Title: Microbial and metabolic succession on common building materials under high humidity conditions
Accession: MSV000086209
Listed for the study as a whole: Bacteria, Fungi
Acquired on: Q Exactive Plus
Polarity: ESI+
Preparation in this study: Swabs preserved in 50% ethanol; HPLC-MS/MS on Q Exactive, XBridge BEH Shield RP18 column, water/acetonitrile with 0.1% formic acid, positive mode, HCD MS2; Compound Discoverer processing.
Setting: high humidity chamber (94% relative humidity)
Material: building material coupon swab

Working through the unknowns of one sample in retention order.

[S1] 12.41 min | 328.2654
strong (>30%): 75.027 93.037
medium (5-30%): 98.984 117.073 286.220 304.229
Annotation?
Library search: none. Tentative formulas, best first: C19H38NOS+, score 0.48. Losses from the precursor: C3H6 to 286.220.

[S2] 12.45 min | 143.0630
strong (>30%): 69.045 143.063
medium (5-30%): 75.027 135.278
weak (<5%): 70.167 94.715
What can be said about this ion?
Ion C6H11N2S+, likely [M+H]+ of C6H10N2S; structure open.
Peak formulas, by exact mass: 69.045 = C3H5N2+ (loss of C3H6S); 75.027 = C3H7S+ (loss of C3H4N2); 143.063 = C6H11N2S+ (precursor)
Possible structures for C6H10N2S [M+H]+ (probability): 3-imidazol-1-ylpropane-1-thiol, SCCCn1ccnc1: 29%; not listed: 71%

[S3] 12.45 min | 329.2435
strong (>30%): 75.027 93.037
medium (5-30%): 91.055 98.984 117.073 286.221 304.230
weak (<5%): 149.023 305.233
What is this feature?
Best ion formula, uncertain: C20H34NaO2+. This ion alone may not settle the call. Much of the strong signal is not assigned to this ion.

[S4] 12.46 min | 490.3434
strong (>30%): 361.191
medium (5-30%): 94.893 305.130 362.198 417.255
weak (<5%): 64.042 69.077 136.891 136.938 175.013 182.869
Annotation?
Best ion formula, uncertain: C29H49NO3P+. This ion alone may not settle the call.

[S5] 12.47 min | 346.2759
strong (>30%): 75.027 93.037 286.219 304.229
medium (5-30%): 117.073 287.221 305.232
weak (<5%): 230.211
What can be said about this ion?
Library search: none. Tentative formulas, best first: C19H40NO2S+, score 0.23. Losses from the precursor: C3H6 to 304.229.

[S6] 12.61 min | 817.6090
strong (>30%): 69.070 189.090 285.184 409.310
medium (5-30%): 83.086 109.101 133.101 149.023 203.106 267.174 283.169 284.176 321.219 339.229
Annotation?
Best ion formula, uncertain: C56H81O4+. This ion alone may not settle the call.
Peak formulas, by exact mass: 69.070 = C5H9+; 83.086 = C6H11+; 109.101 = C8H13+; 133.101 = C10H13+; 149.023 = C8H5O3+; 189.090 = C12H13O2+; 203.106 = C13H15O2+; 267.174 = C19H23O+; 283.169 = C19H23O2+; 284.176 = C19H24O2+•; 285.184 = C19H25O2+; 409.310 = C28H41O2+

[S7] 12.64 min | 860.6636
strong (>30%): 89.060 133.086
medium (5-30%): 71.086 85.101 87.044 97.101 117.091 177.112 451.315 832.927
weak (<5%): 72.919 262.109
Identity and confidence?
[M+NH4]+ of C44H90O14; a weak lead is CCCCCCCCCCCCCCCCCCOCCOCCOCCOCCOCCOCCOCCOCCOCCOCCOCCOCCOCCO or something close to it. Class: Organooxygen compounds.
Peak formulas, by exact mass: 71.086 = C5H11+; 85.101 = C6H13+; 87.044 = C4H7O2+; 89.060 = C4H9O2+; 97.101 = C7H13+; 117.091 = C6H13O2+; 133.086 = C6H13O3+; 177.112 = C8H17O4+
Possible structures for C44H90O14 [M+NH4]+ (probability): CCCCCCCCCCCCCCCCCCOCCOCCOCCOCCOCCOCCOCCOCCOCCOCCOCCOCCOCCO: 58%; not listed: 42%

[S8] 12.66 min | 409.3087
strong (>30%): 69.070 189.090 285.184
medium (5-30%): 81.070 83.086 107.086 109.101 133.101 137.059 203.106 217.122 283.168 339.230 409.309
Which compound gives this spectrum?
Ion C28H41O2+, likely [M+H]+ of C28H40O2; structure open. Class: Steroids and steroid derivatives.
Peak formulas, by exact mass: 69.070 = C5H9+; 81.070 = C6H9+; 83.086 = C6H11+; 107.086 = C8H11+; 109.101 = C8H13+; 133.101 = C10H13+; 137.059 = C8H9O2+; 189.090 = C12H13O2+; 203.106 = C13H15O2+; 217.122 = C14H17O2+; 283.168 = C19H23O2+; 285.184 = C19H25O2+; 409.309 = C28H41O2+ (precursor)
Possible structures for C28H40O2 [M+H]+ (probability): ganodesterone, CC(C)C(C)C=CC(C)C1CCC2C3=CC(=O)C4=CC(=O)CCC4(C)C3CCC21C: 14%; CC(C)C(C)C=CC(C)C1CCC2C3=C(CCC21C)C1(C)CCC(=O)CC1=CC3=O (in silico): 10%; not listed: 76%

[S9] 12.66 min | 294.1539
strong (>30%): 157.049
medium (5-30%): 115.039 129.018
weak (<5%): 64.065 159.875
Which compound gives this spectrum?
Likely Triethyl citrate, CCOC(=O)CC(O)(CC(=O)OCC)C(=O)OCC (C12H20O7, [M+NH4]+). Class: Carboxylic acids and derivatives.
Peak formulas, by exact mass: 115.039 = C5H7O3+; 129.018 = C5H5O4+; 157.049 = C7H9O4+
Possible structures for C12H20O7 [M+NH4]+ (probability): Triethyl citrate, CCOC(=O)CC(O)(CC(=O)OCC)C(=O)OCC: 86%; not listed: 14%

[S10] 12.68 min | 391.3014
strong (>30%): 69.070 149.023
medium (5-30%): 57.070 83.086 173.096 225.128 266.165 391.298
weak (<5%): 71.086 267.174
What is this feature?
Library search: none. No formula scored well. Small ions: 83.086 C6H11+, 69.070 C5H9+, 57.070 C4H9+.

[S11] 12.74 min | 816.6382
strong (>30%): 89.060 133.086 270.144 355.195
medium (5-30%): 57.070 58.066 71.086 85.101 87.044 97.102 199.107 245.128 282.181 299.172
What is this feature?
Ion C42H90NO13+, likely [M+NH4]+ of C42H86O13; structure open.
Peak formulas, by exact mass: 57.070 = C4H9+; 71.086 = C5H11+; 85.101 = C6H13+; 87.044 = C4H7O2+; 89.060 = C4H9O2+; 97.102 = C7H13+; 133.086 = C6H13O3+; 282.181 = C16H26O4+•; 355.195 = C15H31O9+
Possible structures for C42H86O13 [M+NH4]+ (probability): CCCCCCCCCCCCCCCCCCOCCOCCOCCOCCOCCOCCOCCOCCOCCOCCOCCOCCO: 38%; CCCCCCCCCCOCCOCCOCCOCCOCCOCCOCCOCCOCCOCCOCCOCCOCCCCCCCC: 17%; CCCCCCCCCOCCOCCOCCOCCOCCOCCOCCOCCOCCOCCOCCOCCOCCCCCCCCC: 5%; not listed: 40%

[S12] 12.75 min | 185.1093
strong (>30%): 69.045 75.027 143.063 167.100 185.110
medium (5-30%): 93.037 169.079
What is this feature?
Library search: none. No formula scored well. Losses from the precursor: H2O to 167.100, C3H6 to 143.063. Small ions: 69.045 C3H5N2+.

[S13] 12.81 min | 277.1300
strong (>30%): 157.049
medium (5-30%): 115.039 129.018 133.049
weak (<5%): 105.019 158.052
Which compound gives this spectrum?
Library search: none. No formula scored well. Small ions: 129.018 C5H5O4+, 115.039 C5H7O3+.

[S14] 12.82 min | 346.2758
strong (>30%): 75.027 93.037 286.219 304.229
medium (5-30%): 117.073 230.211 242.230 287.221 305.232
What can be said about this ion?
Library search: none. Tentative formulas, best first: C19H40NO2S+, score 0.12. Losses from the precursor: C3H6 to 304.229.

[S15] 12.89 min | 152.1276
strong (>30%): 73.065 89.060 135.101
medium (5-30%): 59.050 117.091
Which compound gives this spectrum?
Likely 2-(2-Ethoxyethoxy)ethanol, CCOCCOCCO (C6H14O3, [M+NH4]+). Class: Organooxygen compounds.
Peak formulas, by exact mass: 59.050 = C3H7O+ (loss of C3H11NO2); 73.065 = C4H9O+ from *CCOCC; 89.060 = C4H9O2+ (loss of C2H9NO); 117.091 = C6H13O2+ (loss of H2O + NH3); 135.101 = C6H15O3+ (loss of NH3)
Possible structures for C6H14O3 [M+NH4]+ (probability): 2-(2-Ethoxyethoxy)ethanol, CCOCCOCCO: 81%; not listed: 19%

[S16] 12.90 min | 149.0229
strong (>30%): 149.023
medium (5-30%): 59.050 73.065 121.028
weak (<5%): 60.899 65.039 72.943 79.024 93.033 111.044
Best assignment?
Composition C8H5O3+; not identified further.

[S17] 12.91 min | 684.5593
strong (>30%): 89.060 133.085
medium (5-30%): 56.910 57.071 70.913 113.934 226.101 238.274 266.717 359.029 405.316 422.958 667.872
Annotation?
[M+NH4]+ of C36H74O10; a weak lead is CCCCCCCCCCCCCCCCCCOCCOCCOCCOCCOCCOCCOCCOCCOCCO or something close to it. Class: Organooxygen compounds. This scan alone may not settle the call.
Peak formulas, by exact mass: 57.071 = C4H9+
Possible structures for C36H74O10 [M+NH4]+ (probability): CCCCCCCCCCCCCCCCCCOCCOCCOCCOCCOCCOCCOCCOCCOCCO: 57%; not listed: 43%

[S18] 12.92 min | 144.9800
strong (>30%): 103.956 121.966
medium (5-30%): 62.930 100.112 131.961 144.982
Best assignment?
Likely inorganic or metal-containing ion.

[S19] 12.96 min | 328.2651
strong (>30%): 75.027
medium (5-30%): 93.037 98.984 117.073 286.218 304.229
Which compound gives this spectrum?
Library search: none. Tentative formulas, best first: C19H38NOS+, score 0.31.

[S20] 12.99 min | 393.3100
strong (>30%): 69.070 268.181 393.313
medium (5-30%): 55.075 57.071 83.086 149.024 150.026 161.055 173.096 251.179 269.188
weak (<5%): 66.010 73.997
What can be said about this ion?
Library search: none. No formula scored well. Small ions: 83.086 C6H11+, 69.070 C5H9+.

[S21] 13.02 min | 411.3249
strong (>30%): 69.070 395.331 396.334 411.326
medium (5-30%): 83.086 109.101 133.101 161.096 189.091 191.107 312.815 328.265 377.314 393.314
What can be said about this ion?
Best ion formula, uncertain: C28H43O2+.

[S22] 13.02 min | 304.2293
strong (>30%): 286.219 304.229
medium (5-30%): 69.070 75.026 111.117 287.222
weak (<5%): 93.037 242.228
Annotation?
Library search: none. Tentative formulas, best first: C16H34NO2S+, score 0.44. Losses from the precursor: H2O to 286.219. Small ions: 111.117 C8H15+, 69.070 C5H9+.

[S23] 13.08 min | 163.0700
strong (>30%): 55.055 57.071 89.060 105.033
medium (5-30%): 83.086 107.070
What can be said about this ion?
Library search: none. No formula scored well. Small ions: 107.070 C4H11O3+, 89.060 C4H9O2+. Possible markers: 89.060 (polyethylene glycol unit).

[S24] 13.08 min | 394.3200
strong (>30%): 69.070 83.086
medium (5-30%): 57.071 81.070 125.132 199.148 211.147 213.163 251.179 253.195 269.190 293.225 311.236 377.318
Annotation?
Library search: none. Tentative formulas, best first: C26H40N3+, score 0.23. Small ions: 125.132 C9H17+, 83.086 C6H11+, 81.070 C6H9+, 69.070 C5H9+.

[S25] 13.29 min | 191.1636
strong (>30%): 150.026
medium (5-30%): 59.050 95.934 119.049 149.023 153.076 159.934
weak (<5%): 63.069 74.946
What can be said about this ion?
Best ion formula, uncertain: C10H23O3+. This spectrum alone may not be enough to confirm it. Much of the strong signal is not assigned to this ion.

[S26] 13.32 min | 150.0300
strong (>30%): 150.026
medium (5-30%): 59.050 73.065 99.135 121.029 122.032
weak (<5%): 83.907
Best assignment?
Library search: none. No formula scored well.

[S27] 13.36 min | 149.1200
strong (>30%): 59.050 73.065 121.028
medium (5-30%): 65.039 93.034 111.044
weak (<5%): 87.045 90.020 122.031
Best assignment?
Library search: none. No formula scored well.

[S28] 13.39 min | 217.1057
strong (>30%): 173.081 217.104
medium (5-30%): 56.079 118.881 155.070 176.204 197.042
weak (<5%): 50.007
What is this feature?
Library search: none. Tentative formulas, best first: C10H17O5+, score 0.14. Small ions: 173.081 C8H13O4+, 155.070 C8H11O3+.

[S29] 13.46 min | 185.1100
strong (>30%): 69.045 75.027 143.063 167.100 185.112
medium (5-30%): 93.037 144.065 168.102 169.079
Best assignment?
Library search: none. No formula scored well. Losses from the precursor: H2O to 167.100, C3H6 to 143.063. Small ions: 69.045 C3H5N2+.
